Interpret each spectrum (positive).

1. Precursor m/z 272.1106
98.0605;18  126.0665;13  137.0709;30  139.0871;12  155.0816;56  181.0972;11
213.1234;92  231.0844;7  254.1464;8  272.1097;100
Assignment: By mass alone: 155.0816 C7H11N2O2+, 139.0871 C7H11N2O+, 137.0709 C7H9N2O+, 126.0665 C5H8N3O+, 98.0605 C5H8NO+. RT = 82 s

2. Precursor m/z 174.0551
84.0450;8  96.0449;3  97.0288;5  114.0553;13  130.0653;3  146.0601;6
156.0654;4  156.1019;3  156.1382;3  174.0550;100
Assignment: C10H8NO2+; most likely C10H7NO2 as [M+H]+. No structure assigned. RT = 91 s

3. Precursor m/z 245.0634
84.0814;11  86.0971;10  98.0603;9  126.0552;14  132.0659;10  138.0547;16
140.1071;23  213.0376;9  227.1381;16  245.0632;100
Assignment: Neutral losses: CH4O to 213.0376. By mass alone: 138.0547 C7H8NO2+, 126.0552 C6H8NO2+, 98.0603 C5H8NO+. RT = 80 s

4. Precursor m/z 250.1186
90.0919;5[C4H12NO+ (loss of C8H4N2O2)]  111.0443;10[C6H7O2+ (loss of C6H9N3O)]  126.0551;11[C6H8NO2+ (loss of C6H8N2O)]  138.0553;6[C7H8NO2+ (loss of C5H8N2O)]  140.0706;7[C7H10NO2+ (loss of C5H6N2O)]  224.9276;6
226.9228;13  232.0828;11  232.1084;50[C12H14N3O2+ (loss of H2O)]  250.1178;100[C12H16N3O3+ (precursor)]
Assignment: Ion formula probably C12H16N3O3+. Confidence 0.77. RT = 86 s

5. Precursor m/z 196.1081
87.0445;5[C4H7O2+ (loss of C5H7N3)]  113.9641;6  124.0871;4[C6H10N3+ (loss of C3H4O2)]  136.0869;100[C7H10N3+ (loss of C2H4O2)]  155.0114;5  164.0819;43[C8H10N3O+ (loss of CH4O)]
173.0219;11  178.0857;6  178.1209;5  196.1082;25[C9H14N3O2+ (precursor)]
Assignment: C9H14N3O2+; most likely C9H13N3O2 as [M+H]+. No structure assigned. Confidence 0.76. RT = 88 s.
Chance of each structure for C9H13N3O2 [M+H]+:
  N-(4,6-dimethylpyrimidin-2-yl)-2-methoxyacetamide, COCC(=O)Nc1nc(C)cc(C)n1, p=0.10
  none of these, p=0.90

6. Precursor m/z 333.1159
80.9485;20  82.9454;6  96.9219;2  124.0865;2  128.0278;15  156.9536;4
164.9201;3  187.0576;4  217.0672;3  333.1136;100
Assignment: Neutral losses: C6H10O4 to 187.0576. By mass alone: 124.0865 C6H10N3+. RT = 72 s

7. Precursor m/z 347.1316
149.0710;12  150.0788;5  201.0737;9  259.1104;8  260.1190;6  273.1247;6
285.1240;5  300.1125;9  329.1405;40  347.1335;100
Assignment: Neutral losses: C6H10O4 to 201.0737. RT = 93 s

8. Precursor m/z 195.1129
89.0603;100  107.0707;5  133.0860;27  136.0863;6  151.0957;4  164.0706;6[C9H10NO2+ (loss of CH5N)]
167.0815;5[C8H11N2O2+ (loss of C2H4)]  177.1015;9[C10H13N2O+ (loss of H2O)]  195.1114;36[C10H15N2O2+ (precursor)]
Assignment: C10H15N2O2+; most likely C10H14N2O2 as [M+H]+. No structure assigned. Confidence 0.78. RT = 139 s.
Chance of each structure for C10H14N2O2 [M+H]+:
  O=C1C2CCCN2C(=O)C2CCCN12, p=0.11
  Laccarin, CC(O)=C1C(O)=NC2C1=NCCC2C, p=0.04
  none of these, p=0.85

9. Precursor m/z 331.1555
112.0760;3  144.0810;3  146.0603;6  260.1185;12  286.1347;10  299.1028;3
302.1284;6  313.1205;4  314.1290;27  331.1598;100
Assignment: Neutral losses: NH3 to 314.1290, CH3NO to 286.1347. Tentative formulas, best first: C20H19N4O+ (64% of fragment height). The first would be C20H18N4O as [M+H]+. Under C20H19N4O+: fragment formulas: 314.1290 C20H16N3O+, 302.1284 C19H16N3O+, 286.1347 C19H16N3+, 260.1185 C17H14N3+, 146.0603 C9H8NO+, 144.0810 C10H10N+, 112.0760 C6H10NO+. RT = 198 s

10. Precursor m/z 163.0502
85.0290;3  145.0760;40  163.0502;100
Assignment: C8H7N2O2+; most likely C8H6N2O2 as [M+H]+. No structure assigned. RT = 148 s

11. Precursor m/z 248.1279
154.1223;2  160.1331;4  162.0916;2[C10H12NO+ (loss of C4H6O2)]  202.1241;2  203.0821;3  224.9267;3
230.0969;4  230.1195;6  231.0760;3  248.1296;100[C14H18NO3+ (precursor)]
Assignment: Composition C14H18NO3+; not identified further. Confidence 1.00. RT = 161 s

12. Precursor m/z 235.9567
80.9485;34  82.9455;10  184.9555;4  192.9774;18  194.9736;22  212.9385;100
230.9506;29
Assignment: Reads as inorganic or metal-containing ion. Confidence 0.80. RT = 54 s

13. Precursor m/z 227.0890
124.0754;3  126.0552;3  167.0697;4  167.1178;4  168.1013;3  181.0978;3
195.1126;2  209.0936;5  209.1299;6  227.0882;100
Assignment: By mass alone: 124.0754 C7H10NO+. RT = 84 s

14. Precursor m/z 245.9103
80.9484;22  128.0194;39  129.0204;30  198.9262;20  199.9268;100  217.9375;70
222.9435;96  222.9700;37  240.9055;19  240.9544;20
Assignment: Reads as inorganic or metal-containing ion. Confidence 0.65. RT = 53 s

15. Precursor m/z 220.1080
110.0967;10[C7H12N+ (loss of C4H2N2O2)]  119.0606;41[C7H7N2+ (loss of C4H7NO2)]  152.0568;20  176.0821;25[C9H10N3O+ (loss of C2H4O)]  188.0819;100[C10H10N3O+ (loss of CH4O)]  192.0649;18
202.0865;10  202.1213;7  203.0817;8[C11H11N2O2+ (loss of NH3)]  220.1094;68[C11H14N3O2+ (precursor)]
Assignment: Ion formula probably C11H14N3O2+. Confidence 0.75. RT = 198 s

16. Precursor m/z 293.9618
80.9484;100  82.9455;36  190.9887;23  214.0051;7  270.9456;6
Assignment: Reads as inorganic or metal-containing ion. Confidence 0.80. RT = 54 s

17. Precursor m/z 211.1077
110.0603;13[C6H8NO+ (loss of C4H7NO2)]  151.0868;15[C8H11N2O+ (loss of C2H4O2)]  152.0706;45[C8H10NO2+ (loss of C2H5NO)]  165.0911;13  166.0854;15[C9H12NO2+ (loss of CH3NO)]  175.0502;39
179.0818;31[C9H11N2O2+ (loss of CH4O)]  193.0984;28  194.0811;14[C10H12NO3+ (loss of NH3)]  211.1090;100[C10H15N2O3+ (precursor)]
Assignment: C10H15N2O3+; most likely C10H14N2O3 as [M+H]+. No structure assigned. Confidence 0.78. RT = 124 s

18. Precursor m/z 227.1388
126.0551;10[C6H8NO2+ (loss of C5H11NO)]  149.1324;6  167.0821;6[C8H11N2O2+ (loss of C3H8O)]  167.1176;7[C9H15N2O+ (loss of C2H4O2)]  168.0657;6[C8H10NO3+ (loss of C3H9N)]  168.1021;7[C9H14NO2+ (loss of C2H5NO)]
182.0811;8[C9H12NO3+ (loss of C2H7N)]  182.1174;10[C10H16NO2+ (loss of CH3NO)]  209.1305;11  227.1389;100[C11H19N2O3+ (precursor)]
Assignment: C11H19N2O3+; most likely C11H18N2O3 as [M+H]+. No structure assigned. Confidence 0.83. RT = 153 s

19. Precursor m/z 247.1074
86.0970;6  98.0605;6[C5H8NO+ (loss of C8H7NO2)]  115.0757;7[C6H11O2+ (loss of C7H4N2O)]  132.1022;7  160.0755;6[C10H10NO+ (loss of C3H5NO2)]  170.1175;6
201.1031;12[C12H13N2O+ (loss of CH2O2)]  229.0975;32[C13H13N2O2+ (loss of H2O)]  230.1383;12  247.1080;100[C13H15N2O3+ (precursor)]
Assignment: C13H15N2O3+; most likely C13H14N2O3 as [M+H]+. No structure assigned. Confidence 0.84. RT = 163 s

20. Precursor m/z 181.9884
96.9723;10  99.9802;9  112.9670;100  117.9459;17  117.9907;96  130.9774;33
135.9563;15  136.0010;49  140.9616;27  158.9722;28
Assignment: Reads as inorganic or metal-containing ion. A better scan would help confirm this. Confidence 0.76. RT = 52 s

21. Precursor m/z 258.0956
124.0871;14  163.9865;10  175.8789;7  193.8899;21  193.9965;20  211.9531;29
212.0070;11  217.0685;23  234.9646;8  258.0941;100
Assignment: By mass alone: 124.0871 C6H10N3+. RT = 60 s

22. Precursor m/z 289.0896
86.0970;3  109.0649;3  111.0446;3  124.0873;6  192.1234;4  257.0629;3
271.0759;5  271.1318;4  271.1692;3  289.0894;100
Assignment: Neutral losses: CH4O to 257.0629. By mass alone: 124.0873 C6H10N3+, 111.0446 C6H7O2+, 109.0649 C7H9O+, 86.0970 C5H12N+. Possible markers: 86.0970 (leucine or isoleucine immonium). RT = 81 s

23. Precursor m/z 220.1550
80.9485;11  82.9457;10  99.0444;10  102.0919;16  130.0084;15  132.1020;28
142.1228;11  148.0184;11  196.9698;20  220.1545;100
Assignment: C10H22NO4+; most likely C10H21NO4 as [M+H]+. No structure assigned. RT = 61 s

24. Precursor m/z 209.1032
89.0603;9  137.0459;94[C5H5N4O+ (loss of C4H8O)]  149.0962;4  167.0813;6[C8H11N2O2+ (loss of CH2N2)]  181.0974;5  191.0450;5
191.0825;5  191.1192;8  209.1041;100[C9H13N4O2+ (precursor)]
Assignment: Ion formula probably C9H13N4O2+. Confidence 0.75. RT = 182 s

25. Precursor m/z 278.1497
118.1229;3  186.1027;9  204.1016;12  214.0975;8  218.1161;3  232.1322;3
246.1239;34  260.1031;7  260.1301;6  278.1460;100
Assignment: Neutral losses: CH4O to 246.1239. Tentative formulas, best first: C14H20N3O3+ (60% of fragment height). The first would be C14H19N3O3 as [M+H]+. Under C14H20N3O3+: assigned ions: 246.1239 C13H16N3O2+, 214.0975 C12H12N3O+, 204.1016 C12H14NO2+, 186.1027 C11H12N3+, 118.1229 C6H16NO+. RT = 195 s

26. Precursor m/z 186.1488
83.0497;7[C5H7O+ (loss of C5H13NO)]  84.0451;8[C4H6NO+ (loss of C6H14O)]  98.0605;10[C5H8NO+ (loss of C5H12O)]  114.0916;100[C6H12NO+ (loss of C4H8O)]  126.0551;23  126.0916;8[C7H12NO+ (loss of C3H8O)]
126.1279;60[C8H16N+ (loss of C2H4O2)]  144.0658;11  168.1009;10  186.1485;97[C10H20NO2+ (precursor)]
Assignment: C10H20NO2+; most likely C10H19NO2 as [M+H]+. No structure assigned. Confidence 0.76. RT = 127 s

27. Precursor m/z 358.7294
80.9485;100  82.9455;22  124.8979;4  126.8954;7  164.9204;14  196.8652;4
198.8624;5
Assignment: Reads as inorganic or metal-containing ion. Confidence 0.80. RT = 57 s

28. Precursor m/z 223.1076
107.0858;9[C8H11+ (loss of C3H4N2O3)]  150.0550;22[C8H8NO2+ (loss of C3H7NO)]  161.1072;12  163.1113;11  176.0704;9[C10H10NO2+ (loss of CH5NO)]  176.9805;8
178.9711;16  205.0974;41[C11H13N2O2+ (loss of H2O)]  205.1223;8  223.1085;100[C11H15N2O3+ (precursor)]
Assignment: C11H15N2O3+; most likely C11H14N2O3 as [M+H]+. No structure assigned. Confidence 0.77. RT = 109 s

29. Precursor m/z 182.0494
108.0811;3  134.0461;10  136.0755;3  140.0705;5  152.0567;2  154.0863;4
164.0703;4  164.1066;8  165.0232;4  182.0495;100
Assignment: Ion formula probably C6H8N5S+. This spectrum alone may not be enough to confirm it. RT = 172 s

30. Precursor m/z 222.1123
91.0547;5[C7H7+ (loss of C5H9NO3)]  146.0963;8[C10H12N+ (loss of C2H4O3)]  148.0864;5  162.0909;12[C10H12NO+ (loss of C2H4O2)]  176.1063;7[C11H14NO+ (loss of CH2O2)]  190.0848;9
204.1008;12  204.1376;6  205.1219;5  222.1118;100[C12H16NO3+ (precursor)]
Assignment: C12H16NO3+; most likely C12H15NO3 as [M+H]+. No structure assigned. Confidence 0.86. RT = 196 s

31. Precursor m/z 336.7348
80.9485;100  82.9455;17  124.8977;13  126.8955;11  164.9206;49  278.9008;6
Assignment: Reads as inorganic or metal-containing ion. Confidence 0.80. RT = 58 s

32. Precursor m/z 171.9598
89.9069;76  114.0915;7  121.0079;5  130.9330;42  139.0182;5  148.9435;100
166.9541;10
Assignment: Reads as inorganic or metal-containing ion. Confidence 0.80. RT = 62 s

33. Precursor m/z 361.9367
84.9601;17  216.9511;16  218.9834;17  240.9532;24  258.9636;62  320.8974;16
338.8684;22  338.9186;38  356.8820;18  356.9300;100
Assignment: Reads as inorganic or metal-containing ion. Confidence 0.65. RT = 53 s

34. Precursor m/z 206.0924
114.0552;11[C5H8NO2+ (loss of C5H4N2)]  118.0865;43  119.0606;37[C7H7N2+ (loss of C3H5NO2)]  136.0869;31[C7H10N3+ (loss of C3H2O2)]  156.0656;11  160.0872;16[C9H10N3+ (loss of CH2O2)]
183.0064;35  184.9850;10  188.0811;10[C10H10N3O+ (loss of H2O)]  206.0933;100[C10H12N3O2+ (precursor)]
Assignment: C10H12N3O2+; most likely C10H11N3O2 as [M+H]+. No structure assigned. Confidence 0.81. RT = 94 s.
Chance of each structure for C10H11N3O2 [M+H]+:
  NC(Cc1c[nH]c2ncccc12)C(=O)O, p=0.19
  none of these, p=0.81

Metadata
Source given for the study: environmental samples
Instrument: Q Exactive
Preparation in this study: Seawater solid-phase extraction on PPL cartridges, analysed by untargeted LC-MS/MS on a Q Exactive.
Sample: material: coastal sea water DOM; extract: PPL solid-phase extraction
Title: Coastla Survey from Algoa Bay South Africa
